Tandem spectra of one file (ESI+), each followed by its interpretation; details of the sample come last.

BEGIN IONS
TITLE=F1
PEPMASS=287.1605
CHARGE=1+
130.0500 999 C5H8NO3+ (loss of C8H15NO2)
99.0805 577 C6H11O+ (loss of C7H12N2O4)
147.0766 466 C5H11N2O3+ (loss of C8H12O2)
123.0806 386 C8H11O+ (loss of C5H12N2O4)
129.0659 323 C5H9N2O2+ (loss of C8H14O3)
95.0856 302 C7H11+ (loss of C6H12N2O5)
84.0444 270 C4H6NO+
101.0711 248 C4H9N2O+ (loss of C9H14O4)
141.0912 157 C8H13O2+ (loss of C5H10N2O3)
158.1177 144 C8H16NO2+ (loss of C5H7NO3)
140.1071 132 C8H14NO+ (loss of C5H9NO4)
81.0699 117 C6H9+
83.0604 77 C4H7N2+
102.0550 66 C4H8NO2+ (loss of C9H15NO3)
END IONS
Ion C13H23N2O5+, likely [M+H]+ of C13H22N2O5; structure open. Class: Carboxylic acids and derivatives. Estimated probability 0.82. RT 279 s. Collision energy 35.

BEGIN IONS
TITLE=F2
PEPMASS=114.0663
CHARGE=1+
114.0662 999 precursor
44.0495 118 C2H6N+ (loss of C2H2N2O)
86.0713 60 C3H8N3+ (loss of CO)
69.0699 6
END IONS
Ion C4H8N3O+, likely [M+H]+ of C4H7N3O; structure open. Estimated probability 0.78. RT 279 s. Collision energy 35.
Candidates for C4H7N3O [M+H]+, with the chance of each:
Creatinine, CN1CC(=O)NC1=N (30%)
not listed (70%)

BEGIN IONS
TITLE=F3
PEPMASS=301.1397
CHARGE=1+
85.0284 999 C4H5O2+
60.0808 180 C3H10N+
81.0699 176 C6H9+
123.0805 139 C8H11O+ (loss of C5H10N2O5)
225.1122 121 C12H17O4+ (loss of CH4N2O2)
130.0500 97 C5H8NO3+ (loss of C8H13NO3)
95.0856 95 C7H11+
84.0444 87 C4H6NO+
138.0631 85
137.0598 80 C8H9O2+ (loss of C5H12N2O4)
125.0597 70 C7H9O2+ (loss of C6H12N2O4)
243.0865 70 C11H15O6+ (loss of C2H6N2)
141.0911 60 C8H13O2+ (loss of C5H8N2O4)
225.0757 57 C11H13O5+ (loss of C2H8N2O)
END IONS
Best ion formula, uncertain: C13H21N2O6+. Estimated probability 0.81. RT 279 s. Collision energy 35.

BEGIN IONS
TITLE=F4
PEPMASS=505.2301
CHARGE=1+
86.0601 999 C4H8NO+
86.0965 929 C5H12N+
177.0552 576 C10H9O3+
172.0970 507 C8H14NO3+
114.0663 453 C4H8N3O+
130.0501 436 C5H8NO3+
70.0653 392 C4H8N+
137.0599 366 C8H9O2+
188.1074 316 C12H14NO+
129.0660 316 C5H9N2O2+
84.0443 294 C4H6NO+
147.0766 283 C5H11N2O3+
482.7517 268
228.0982 237 C9H14N3O4+
END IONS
Ion C24H33N4O8+, likely [M+H]+ of C24H32N4O8; structure open. Class: Carboxylic acids and derivatives. A better scan would help confirm this. Estimated probability 0.90. RT 279 s. Collision energy 35.

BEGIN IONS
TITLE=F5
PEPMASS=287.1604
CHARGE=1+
130.0500 999 C5H8NO3+ (loss of C8H15NO2)
99.0805 585 C6H11O+ (loss of C7H12N2O4)
147.0765 484 C5H11N2O3+ (loss of C8H12O2)
123.0805 411 C8H11O+ (loss of C5H12N2O4)
129.0660 337 C5H9N2O2+ (loss of C8H14O3)
95.0856 291 C7H11+ (loss of C6H12N2O5)
101.0710 242 C4H9N2O+ (loss of C9H14O4)
84.0444 235 C4H6NO+
158.1177 165 C8H16NO2+ (loss of C5H7NO3)
141.0911 157 C8H13O2+ (loss of C5H10N2O3)
81.0699 152 C6H9+
140.1070 113 C8H14NO+ (loss of C5H9NO4)
102.0550 78 C4H8NO2+ (loss of C9H15NO3)
83.0604 68 C4H7N2+
END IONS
Ion C13H23N2O5+, likely [M+H]+ of C13H22N2O5; structure open. Estimated probability 0.82. RT 280 s. Collision energy 35.

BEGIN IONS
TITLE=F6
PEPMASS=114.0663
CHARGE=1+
114.0662 999 precursor
44.0495 124 C2H6N+ (loss of C2H2N2O)
86.0713 63 C3H8N3+ (loss of CO)
69.0699 6
END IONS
Ion C4H8N3O+, likely [M+H]+ of C4H7N3O; structure open. Estimated probability 0.85. RT 280 s. Collision energy 35.
Candidates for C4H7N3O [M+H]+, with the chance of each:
Creatinine, CN1CC(=O)NC1=N (30%)
not listed (70%)

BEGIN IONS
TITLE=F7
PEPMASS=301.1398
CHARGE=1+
85.0285 999 C4H5O2+
81.0699 189 C6H9+
60.0808 174 C3H10N+
130.0499 161 C5H8NO3+ (loss of C8H13NO3)
137.0598 153 C8H9O2+ (loss of C5H12N2O4)
123.0805 148 C8H11O+ (loss of C5H10N2O5)
225.1123 137 C12H17O4+ (loss of CH4N2O2)
84.0444 123 C4H6NO+
95.0855 112 C7H11+
154.0863 101 C8H12NO2+ (loss of C5H9NO4)
172.0970 87 C8H14NO3+ (loss of C5H7NO3)
129.0659 79 C5H9N2O2+ (loss of C8H12O4)
147.0765 71 C5H11N2O3+ (loss of C8H10O3)
141.0912 69 C8H13O2+ (loss of C5H8N2O4)
END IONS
Best ion formula, uncertain: C13H21N2O6+. Estimated probability 0.81. RT 280 s. Collision energy 35.

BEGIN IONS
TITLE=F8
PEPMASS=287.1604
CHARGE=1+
130.0499 999 C5H8NO3+ (loss of C8H15NO2)
131.0533 571
99.0805 549 C6H11O+ (loss of C7H12N2O4)
147.0766 460 C5H11N2O3+ (loss of C8H12O2)
125.0234 430 C6H5O3+ (loss of C7H18N2O2)
85.0649 421 C5H9O+
100.0839 384
124.0839 325
84.0445 314 C4H6NO+
123.0805 297 C8H11O+ (loss of C5H12N2O4)
101.0710 268 C4H9N2O+ (loss of C9H14O4)
129.0658 259 C5H9N2O2+ (loss of C8H14O3)
95.0856 250 C7H11+ (loss of C6H12N2O5)
148.0800 237
END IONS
Ion C13H23N2O5+, likely [M+H]+ of C13H22N2O5; structure open. Estimated probability 0.81. RT 280 s. Collision energy 35.

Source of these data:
Mass spectrometer: Thermo Orbitrap Exploris 480
Sample metadata: run type: pooled QC; chromatography: Reversed phase; ACQUITY UPLC HSS C18 (100 x 2.1mm,1.8um); material: Urine; sample source: Solvent Mixture
Data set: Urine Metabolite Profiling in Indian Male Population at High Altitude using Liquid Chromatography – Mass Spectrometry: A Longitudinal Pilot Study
